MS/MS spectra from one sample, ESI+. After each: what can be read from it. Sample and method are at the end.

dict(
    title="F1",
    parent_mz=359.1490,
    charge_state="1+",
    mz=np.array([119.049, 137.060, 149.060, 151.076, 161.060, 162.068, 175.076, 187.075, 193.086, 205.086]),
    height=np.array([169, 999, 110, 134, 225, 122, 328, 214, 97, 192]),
    ion=["C8H7O+", "C8H9O2+", "C9H9O2+", "C9H11O2+", "C10H9O2+ (C10H14O4 lost)", "C10H10O2+•", "C11H11O2+ (C9H12O4 lost)", "C12H11O2+ (C8H12O4 lost)", "C11H13O3+ (C9H10O3 lost)", "C12H13O3+ (C8H10O3 lost)"]
)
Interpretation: Tentatively COc1cc(C(O)C(CO)Oc2ccc(C=CCO)cc2OC)ccc1O (C20H24O7, [M+H-H2O]+). RT = 2.2 min.
Ranked candidates for C20H24O7 [M+H-H2O]+: COc1cc(C(O)C(CO)Oc2ccc(C=CCO)cc2OC)ccc1O 59% | other 41%

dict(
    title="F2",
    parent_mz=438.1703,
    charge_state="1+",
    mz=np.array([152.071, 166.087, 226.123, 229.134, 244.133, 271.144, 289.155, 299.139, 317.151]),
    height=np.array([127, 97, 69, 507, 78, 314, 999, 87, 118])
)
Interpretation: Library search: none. Tentative formulas, best first: C20H28N3O6S+, score 0.40. Low-mass fragments fit 152.071 C8H10NO2+. RT = 2.3 min

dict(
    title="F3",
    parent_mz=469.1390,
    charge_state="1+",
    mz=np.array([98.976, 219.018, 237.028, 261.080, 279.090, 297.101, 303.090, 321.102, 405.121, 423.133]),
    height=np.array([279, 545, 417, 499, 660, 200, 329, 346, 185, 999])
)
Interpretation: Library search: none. Tentative formulas, best first: C19H25N4O8S+, score 0.24. Neutral losses: CH2O2 to 423.133, CH2O2 + H2O to 405.121. RT = 2.3 min

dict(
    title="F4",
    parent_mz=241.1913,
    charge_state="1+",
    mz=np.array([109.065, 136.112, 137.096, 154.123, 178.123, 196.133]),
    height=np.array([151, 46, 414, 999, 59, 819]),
    ion=["C7H9O+ (C6H16N2O lost)", "C9H14N+ (C4H11NO2 lost)", "C9H13O+ (C4H12N2O lost)", "C9H16NO+ (C4H9NO lost)", "C11H16NO+ (C2H9NO lost)", "C11H18NO2+ (C2H7N lost)"]
)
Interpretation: Likely formula C13H24N2O2 ([M+H]+, ion C13H25N2O2+). RT = 2.4 min

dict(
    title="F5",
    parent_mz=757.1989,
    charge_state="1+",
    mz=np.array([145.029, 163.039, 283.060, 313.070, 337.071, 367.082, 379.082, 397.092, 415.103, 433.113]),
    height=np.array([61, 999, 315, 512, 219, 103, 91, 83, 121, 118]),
    ion=["C9H5O2+", "C9H7O3+", "C16H11O5+", "C17H13O6+", "C19H13O6+", "C20H15O7+", "C21H15O7+", "C21H17O8+", "C21H19O9+", "C21H21O10+"]
)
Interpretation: Tentatively O=C(C=Cc1ccc(O)c(O)c1)OCC1OC(OC2C(c3c(O)cc4oc(-c5ccc(O)cc5)cc(=O)c4c3O)OC(CO)C(O)C2O)C(O)C(O)C1O or a related isomer (C36H36O18, [M+H]+). Class: Flavonoids. RT = 2.5 min.
Ranked candidates for C36H36O18 [M+H]+: O=C(C=Cc1ccc(O)c(O)c1)OCC1OC(OC2C(c3c(O)cc4oc(-c5ccc(O)cc5)cc(=O)c4c3O)OC(CO)C(O)C2O)C(O)C(O)C1O 23% | Isovitexin 7-O-(6'''-caffeoyl)-glucopyranoside, O=C(C=Cc1ccc(O)c(O)c1)OCC1OC(Oc2cc3oc(-c4ccc(O)cc4)cc(=O)c3c(O)c2C2OC(CO)C(O)C(O)C2O)C(O)C(O)C1O 8% | other 69%

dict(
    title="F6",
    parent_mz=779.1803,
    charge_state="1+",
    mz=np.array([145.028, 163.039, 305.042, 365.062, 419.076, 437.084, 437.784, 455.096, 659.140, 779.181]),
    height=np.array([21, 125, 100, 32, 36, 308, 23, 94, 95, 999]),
    ion=["C9H5O2+", "C9H7O3+", "C16H10NaO5+", "C18H14NaO7+", "", "C21H18NaO9+", "", "", "", "precursor"]
)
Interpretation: Tentatively Isovitexin 7-O-(6'''-caffeoyl)-glucopyranoside, O=C(C=Cc1ccc(O)c(O)c1)OCC1OC(Oc2cc3oc(-c4ccc(O)cc4)cc(=O)c3c(O)c2C2OC(CO)C(O)C(O)C2O)C(O)C(O)C1O or a related isomer (C36H36O18, [M+Na]+). RT = 2.5 min.
Ranked candidates for C36H36O18 [M+Na]+: Isovitexin 7-O-(6'''-caffeoyl)-glucopyranoside, O=C(C=Cc1ccc(O)c(O)c1)OCC1OC(Oc2cc3oc(-c4ccc(O)cc4)cc(=O)c3c(O)c2C2OC(CO)C(O)C(O)C2O)C(O)C(O)C1O 13% | O=C(C=Cc1ccc(O)c(O)c1)OCC1OC(OC2C(c3c(O)cc4oc(-c5ccc(O)cc5)cc(=O)c4c3O)OC(CO)C(O)C2O)C(O)C(O)C1O 6% | other 81%

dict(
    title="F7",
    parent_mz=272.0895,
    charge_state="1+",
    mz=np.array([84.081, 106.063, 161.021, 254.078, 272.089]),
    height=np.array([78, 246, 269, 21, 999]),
    ion=["C5H10N+ (C8H5NaO4 lost)", "C5H9NNa+ (C8H6O4 lost)", "C7H6NaO3+ (C6H9NO lost)", "C13H13NNaO3+ (H2O lost)", "precursor"]
)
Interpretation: Likely formula C13H15NO4 ([M+Na]+, ion C13H15NNaO4+). RT = 2.5 min.
Ranked candidates for C13H15NO4 [M+Na]+: 1-(3-hydroxybenzoyl)piperidine-2-carboxylic acid, O=C(O)C1CCCCN1C(=O)c1cccc(O)c1 17% | other 83%

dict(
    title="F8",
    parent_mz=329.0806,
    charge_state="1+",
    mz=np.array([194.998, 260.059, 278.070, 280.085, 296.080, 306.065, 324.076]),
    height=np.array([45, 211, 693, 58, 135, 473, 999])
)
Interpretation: Reads as metal adduct ion. RT = 2.6 min

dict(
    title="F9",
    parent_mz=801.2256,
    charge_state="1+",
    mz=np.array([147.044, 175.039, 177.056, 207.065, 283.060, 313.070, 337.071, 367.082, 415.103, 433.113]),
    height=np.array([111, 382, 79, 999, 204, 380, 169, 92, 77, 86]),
    ion=["C9H7O2+", "C10H7O3+", "C10H9O3+", "C11H11O4+", "C16H11O5+", "C17H13O6+", "C19H13O6+", "C20H15O7+", "C21H19O9+", "C21H21O10+"]
)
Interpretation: Tentatively 6'''-O-Sinapoylsaponarin, COc1cc(C=CC(=O)OCC2OC(Oc3cc4oc(-c5ccc(O)cc5)cc(=O)c4c(O)c3C3OC(CO)C(O)C(O)C3O)C(O)C(O)C2O)cc(OC)c1O or a related isomer (C38H40O19, [M+H]+). RT = 2.6 min.
Ranked candidates for C38H40O19 [M+H]+: 6'''-O-Sinapoylsaponarin, COc1cc(C=CC(=O)OCC2OC(Oc3cc4oc(-c5ccc(O)cc5)cc(=O)c4c(O)c3C3OC(CO)C(O)C(O)C3O)C(O)C(O)C2O)cc(OC)c1O 15% | 2''-O-(6-sinapoylglucosyl)isovitexin, COc1cc(C=CC(=O)OCC2OC(OC3C(c4c(O)cc5oc(-c6ccc(O)cc6)cc(=O)c5c4O)OC(CO)C(O)C3O)C(O)C(O)C2O)cc(OC)c1O 9% | other 76%

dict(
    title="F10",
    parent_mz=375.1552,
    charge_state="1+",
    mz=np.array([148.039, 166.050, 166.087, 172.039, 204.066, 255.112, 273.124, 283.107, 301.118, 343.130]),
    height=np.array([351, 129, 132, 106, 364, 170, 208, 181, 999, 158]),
    ion=["C8H6NO2+", "C8H8NO3+", "C9H12NO2+", "C10H6NO2+", "C11H10NO3+ (C8H13NO3 lost)", "C15H15N2O2+ (C4H8O4 lost)", "C15H17N2O3+ (C4H6O3 lost)", "C16H15N2O3+ (C3H8O3 lost)", "C16H17N2O4+ (C3H6O2 lost)", "C18H19N2O5+ (CH4O lost)"]
)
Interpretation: Likely formula C19H22N2O6 ([M+H]+, ion C19H23N2O6+). RT = 2.6 min

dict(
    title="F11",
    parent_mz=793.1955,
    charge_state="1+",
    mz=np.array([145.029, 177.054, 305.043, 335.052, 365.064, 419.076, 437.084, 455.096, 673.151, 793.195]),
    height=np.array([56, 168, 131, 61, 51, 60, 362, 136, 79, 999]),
    ion=["C9H5O2+", "C10H9O3+", "C16H10NaO5+", "C17H12NaO6+", "C18H14NaO7+", "", "C21H18NaO9+", "", "C33H30NaO14+ (C4H8O4 lost)", "precursor"]
)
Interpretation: Tentatively 6'''-Feruloylsaponarin, COc1cc(C=CC(=O)OCC2OC(Oc3cc4oc(-c5ccc(O)cc5)cc(=O)c4c(O)c3C3OC(CO)C(O)C(O)C3O)C(O)C(O)C2O)ccc1O or a related isomer (C37H38O18, [M+Na]+). RT = 2.7 min.
Ranked candidates for C37H38O18 [M+Na]+: 2''-O-(6-feruloylglucosyl)isovitexin, COc1cc(C=CC(=O)OCC2OC(OC3C(c4c(O)cc5oc(-c6ccc(O)cc6)cc(=O)c5c4O)OC(CO)C(O)C3O)C(O)C(O)C2O)ccc1O 27% | 6'''-Feruloylsaponarin, COc1cc(C=CC(=O)OCC2OC(Oc3cc4oc(-c5ccc(O)cc5)cc(=O)c4c(O)c3C3OC(CO)C(O)C(O)C3O)C(O)C(O)C2O)ccc1O 12% | other 61%

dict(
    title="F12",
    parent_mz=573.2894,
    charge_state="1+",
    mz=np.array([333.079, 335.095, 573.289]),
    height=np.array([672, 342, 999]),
    ion=["C11H18NaO10+", "C11H20NaO10+", "precursor"]
)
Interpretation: Likely formula C26H46O12 ([M+Na]+, ion C26H46NaO12+). RT = 2.7 min

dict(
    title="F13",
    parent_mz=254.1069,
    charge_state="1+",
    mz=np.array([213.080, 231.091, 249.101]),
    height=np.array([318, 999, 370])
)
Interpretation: Reads as metal adduct ion. RT = 2.8 min

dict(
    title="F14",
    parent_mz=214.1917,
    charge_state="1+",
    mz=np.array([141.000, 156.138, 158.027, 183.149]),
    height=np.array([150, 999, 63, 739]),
    ion=["", "C9H18NO+ (C2H6N2 lost)", "", "C10H19N2O+ (CH5N lost)"]
)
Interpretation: Ion formula probably C11H24N3O+. RT = 2.8 min

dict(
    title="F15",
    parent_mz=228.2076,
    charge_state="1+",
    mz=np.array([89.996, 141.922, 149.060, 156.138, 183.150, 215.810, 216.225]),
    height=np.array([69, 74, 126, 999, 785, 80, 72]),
    ion=["", "", "", "C9H18NO+ (C3H8N2 lost)", "C10H19N2O+ (C2H7N lost)", "", ""]
)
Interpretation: Likely formula C12H25N3O ([M+H]+, ion C12H26N3O+). This scan alone may not settle the call. RT = 2.9 min

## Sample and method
Sample origin: Cucumis melo
Instrument: Q Exactive
Sample: treatment: Pseudomonas 3610; material: stem 3
Study: bacterized plants
Tags: Bacterized plants
